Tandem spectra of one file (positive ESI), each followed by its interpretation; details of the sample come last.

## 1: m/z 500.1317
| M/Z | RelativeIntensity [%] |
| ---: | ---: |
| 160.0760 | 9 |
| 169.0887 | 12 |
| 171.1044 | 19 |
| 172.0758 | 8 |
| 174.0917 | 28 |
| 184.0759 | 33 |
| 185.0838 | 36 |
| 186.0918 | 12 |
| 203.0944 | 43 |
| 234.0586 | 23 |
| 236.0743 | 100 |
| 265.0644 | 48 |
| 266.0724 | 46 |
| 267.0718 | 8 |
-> Formula candidates: C26H23NNaO8+ 0.10. Observed at 30.3 min.

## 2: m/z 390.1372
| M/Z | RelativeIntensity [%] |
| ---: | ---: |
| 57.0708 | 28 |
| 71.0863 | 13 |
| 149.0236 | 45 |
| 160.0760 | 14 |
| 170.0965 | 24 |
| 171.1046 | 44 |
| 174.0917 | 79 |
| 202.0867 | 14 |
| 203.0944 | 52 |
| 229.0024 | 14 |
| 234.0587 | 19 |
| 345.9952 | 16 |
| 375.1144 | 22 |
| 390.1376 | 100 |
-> Formula candidates: C20H24NO5S+ 0.51. If C20H24NO5S+: assigned ions: 234.0587 C12H12NO2S+, 202.0867 C12H12NO2+, 160.0760 C10H10NO+, 149.0236 C8H5O3+, 71.0863 C5H11+, 57.0708 C4H9+. Observed at 30.3 min.

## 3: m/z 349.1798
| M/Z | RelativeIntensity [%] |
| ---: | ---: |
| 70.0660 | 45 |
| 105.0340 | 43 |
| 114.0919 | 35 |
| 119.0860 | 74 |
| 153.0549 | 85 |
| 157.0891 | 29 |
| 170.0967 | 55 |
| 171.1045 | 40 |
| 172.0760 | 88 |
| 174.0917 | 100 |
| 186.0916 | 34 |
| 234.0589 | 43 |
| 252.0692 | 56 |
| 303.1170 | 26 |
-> Small ions: 119.0860 C9H11+, 114.0919 C6H12NO+, 70.0660 C4H8N+. Formula candidates: C15H29N2O5S+ 0.32. Observed at 30.3 min.

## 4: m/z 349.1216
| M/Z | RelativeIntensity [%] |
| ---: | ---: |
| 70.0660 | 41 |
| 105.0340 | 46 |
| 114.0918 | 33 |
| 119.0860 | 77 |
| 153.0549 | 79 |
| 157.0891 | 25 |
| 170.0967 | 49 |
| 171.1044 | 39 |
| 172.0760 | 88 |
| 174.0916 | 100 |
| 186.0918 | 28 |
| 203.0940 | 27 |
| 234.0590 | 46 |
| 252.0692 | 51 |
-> [M+H]+ of C17H20N2O4S; best candidate, uncertain: CN(C)c1cccc2c(S(=O)(=O)N3CCCC3C(=O)O)cccc12. Observed at 30.3 min.
Peak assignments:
- 252.0692 C12H14NO3S+ loss of C5H7NO
- 234.0590 C12H12NO2S+
- 186.0918 C12H12NO+
- 172.0760 C11H10NO+
- 157.0891 C11H11N+•
- 153.0549 C8H9O3+
- 119.0860 C9H11+
- 114.0918 C6H12NO+
- 105.0340 C7H5O+
- 70.0660 C4H8N+
Ranked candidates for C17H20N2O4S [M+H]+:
- CN(C)c1cccc2c(S(=O)(=O)N3CCCC3C(=O)O)cccc12, p=0.51
- not listed, p=0.49

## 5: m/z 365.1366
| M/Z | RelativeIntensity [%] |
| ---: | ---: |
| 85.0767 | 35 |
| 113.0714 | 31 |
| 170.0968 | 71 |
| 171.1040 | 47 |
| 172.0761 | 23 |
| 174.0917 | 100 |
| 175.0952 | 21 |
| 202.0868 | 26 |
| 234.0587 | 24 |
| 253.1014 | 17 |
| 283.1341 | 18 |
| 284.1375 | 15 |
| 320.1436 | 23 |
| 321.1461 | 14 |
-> Best ion formula, uncertain: C20H22NaO5+. Another ion of the same compound would help confirm this. Some main peaks are unassigned, so the spectrum may be mixed. Observed at 30.3 min.

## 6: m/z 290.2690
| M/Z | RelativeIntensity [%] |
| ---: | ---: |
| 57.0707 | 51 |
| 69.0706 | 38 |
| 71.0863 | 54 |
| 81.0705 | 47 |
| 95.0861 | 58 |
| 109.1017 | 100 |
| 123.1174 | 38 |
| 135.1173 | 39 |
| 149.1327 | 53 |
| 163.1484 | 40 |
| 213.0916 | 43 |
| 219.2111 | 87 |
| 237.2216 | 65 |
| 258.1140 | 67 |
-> Best ion formula, uncertain: C16H36NO3+. Observed at 30.3 min.
Peak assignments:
- 237.2216 C16H29O+ loss of 2 H2O + NH3
- 219.2111 C16H27+ loss of H9NO3
- 149.1327 C11H17+
- 135.1173 C10H15+
- 123.1174 C9H15+
- 109.1017 C8H13+
- 95.0861 C7H11+
- 81.0705 C6H9+
- 71.0863 C5H11+
- 69.0706 C5H9+
- 57.0707 C4H9+

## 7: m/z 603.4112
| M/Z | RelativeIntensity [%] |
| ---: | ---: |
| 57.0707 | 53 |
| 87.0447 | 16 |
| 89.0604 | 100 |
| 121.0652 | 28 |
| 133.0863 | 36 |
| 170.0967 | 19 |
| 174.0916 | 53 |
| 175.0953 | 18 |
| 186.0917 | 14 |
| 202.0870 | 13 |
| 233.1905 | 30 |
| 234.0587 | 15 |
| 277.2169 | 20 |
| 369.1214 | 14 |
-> C32H59O10+; most likely C32H58O10 as [M+H]+. No structure assigned. Observed at 30.3 min.
Peak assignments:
- 277.2169 C18H29O2+
- 233.1905 C16H25O+
- 133.0863 C6H13O3+
- 121.0652 C8H9O+
- 89.0604 C4H9O2+
- 87.0447 C4H7O2+
- 57.0707 C4H9+
Ranked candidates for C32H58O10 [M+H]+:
- Igepal CA, CC(C)(C)CC(C)(C)c1ccc(OCCOCCOCCOCCOCCOCCOCCOCCOCCO)cc1, p=0.30
- CCCCCCCCc1ccc(OCCOCCOCCOCCOCCOCCOCCOCCOCCO)cc1, p=0.10
- CC(C)CCCCCc1ccc(OCCOCCOCCOCCOCCOCCOCCOCCOCCO)cc1, p=0.06
- CCCCCCCCCCc1ccc(OC(O)COCCOCCOCCOCCOCCOCCOCCO)cc1, p=0.04
- not listed, p=0.50

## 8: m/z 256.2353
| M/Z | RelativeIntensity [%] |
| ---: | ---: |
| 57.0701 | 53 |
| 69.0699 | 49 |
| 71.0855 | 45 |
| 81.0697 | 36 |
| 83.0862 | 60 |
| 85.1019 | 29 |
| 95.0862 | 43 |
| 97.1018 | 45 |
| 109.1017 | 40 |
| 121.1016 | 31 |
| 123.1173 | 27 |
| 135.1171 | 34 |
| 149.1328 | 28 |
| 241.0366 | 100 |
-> Not annotated. Observed at 30.3 min.

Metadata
Source given for the study: environmental samples
Method: amino acid targeted analysis
Material: fracking fluid
Study: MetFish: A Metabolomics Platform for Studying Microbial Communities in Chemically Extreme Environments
